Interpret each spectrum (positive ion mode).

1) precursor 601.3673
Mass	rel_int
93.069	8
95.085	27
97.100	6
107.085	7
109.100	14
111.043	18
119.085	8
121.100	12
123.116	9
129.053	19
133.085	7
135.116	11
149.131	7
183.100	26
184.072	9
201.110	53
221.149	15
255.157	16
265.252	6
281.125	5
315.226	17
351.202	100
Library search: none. Formula: undetermined. By mass alone: 149.131 C11H17+, 135.116 C10H15+, 133.085 C6H13O3+, 129.053 C6H9O3+, 123.116 C9H15+, 121.100 C9H13+, 119.085 C9H11+, 111.043 C6H7O2+, 109.100 C8H13+, 107.085 C8H11+, 97.100 C7H13+, 95.085 C7H11+, 93.069 C7H9+. Elutes at 19.6 min.

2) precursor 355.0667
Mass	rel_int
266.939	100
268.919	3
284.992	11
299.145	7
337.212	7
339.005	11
Likely siloxane background ion. A better scan would help confirm this. Elutes at 19.7 min.

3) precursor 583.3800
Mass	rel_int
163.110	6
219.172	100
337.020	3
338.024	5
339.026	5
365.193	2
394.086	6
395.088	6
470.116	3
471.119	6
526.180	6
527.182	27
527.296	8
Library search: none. Tentative formulas, best first: C32H55O9+ 0.11. By mass alone: 163.110 C11H15O+. Elutes at 19.7 min.

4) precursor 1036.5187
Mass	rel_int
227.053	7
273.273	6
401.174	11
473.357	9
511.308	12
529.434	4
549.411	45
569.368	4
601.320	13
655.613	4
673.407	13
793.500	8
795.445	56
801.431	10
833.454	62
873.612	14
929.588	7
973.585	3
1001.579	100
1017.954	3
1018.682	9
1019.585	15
Ion formula probably C49H82NO22+. A better scan would help confirm this. Elutes at 19.7 min.

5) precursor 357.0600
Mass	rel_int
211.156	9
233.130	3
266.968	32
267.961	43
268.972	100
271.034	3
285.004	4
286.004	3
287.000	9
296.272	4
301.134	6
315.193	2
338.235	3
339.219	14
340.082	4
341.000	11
Likely inorganic or metal-containing ion. A better scan would help confirm this. Elutes at 19.8 min.

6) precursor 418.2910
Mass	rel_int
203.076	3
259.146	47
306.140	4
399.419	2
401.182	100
Ion formula probably C25H40NO4+. A better scan would help confirm this. Much of the strong signal is not assigned to this ion. Elutes at 19.8 min.

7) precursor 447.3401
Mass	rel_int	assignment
329.242	2	C20H34NaO2+ (loss of C6H14O2)
347.253	11	C20H36NaO3+ (loss of C6H12O)
359.253	17	C21H36NaO3+ (loss of C5H12O)
411.285	1
417.330	2	C25H46NaO3+ (loss of CH2O)
429.331	7	C26H46NaO3+ (loss of H2O)
447.341	100	precursor
Ion formula probably C26H48NaO4+. A better scan would help confirm this. Elutes at 19.8 min.
Possible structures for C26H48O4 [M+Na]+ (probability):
DINCH, CC(C)CCCCCCOC(=O)C1CCCCC1C(=O)OCCCCCCC(C)C, p=10%
other, p=90%

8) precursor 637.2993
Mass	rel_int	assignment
184.072	3
259.167	5	C17H23O2+
337.021	10	C11H15O8P2+
393.083	18	C15H23O8P2+
469.113	9	C21H27O8P2+ (loss of C12H24)
525.176	57	C25H35O8P2+ (loss of C8H16)
581.238	100	C29H43O8P2+ (loss of C4H8)
637.300	7	precursor
Tentatively CC(C)(C)c1ccc(OP2(=O)OCC3(CO2)COP(=O)(Oc2ccc(C(C)(C)C)cc2C(C)(C)C)OC3)c(C(C)(C)C)c1 (C33H50O8P2, [M+H]+). A better scan would help confirm this. Elutes at 20.0 min.
Possible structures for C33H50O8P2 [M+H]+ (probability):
CC(C)(C)c1ccc(OP2(=O)OCC3(CO2)COP(=O)(Oc2ccc(C(C)(C)C)cc2C(C)(C)C)OC3)c(C(C)(C)C)c1, p=60%
other, p=40%

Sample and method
Source: Homo sapiens
Instrument: LTQ Orbitrap Velos
Study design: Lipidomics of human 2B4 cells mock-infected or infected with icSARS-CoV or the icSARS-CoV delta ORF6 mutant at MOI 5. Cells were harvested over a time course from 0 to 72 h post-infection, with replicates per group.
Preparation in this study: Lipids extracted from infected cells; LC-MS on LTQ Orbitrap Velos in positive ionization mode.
Sample: treatment: icSARS-CoV delta ORF6 mutant infection; material: cells; method: lipidomics, positive ionization, LTQ Orbitrap Velos; time: 72 h post-infection; strain: 2B4; dose: MOI 5
Data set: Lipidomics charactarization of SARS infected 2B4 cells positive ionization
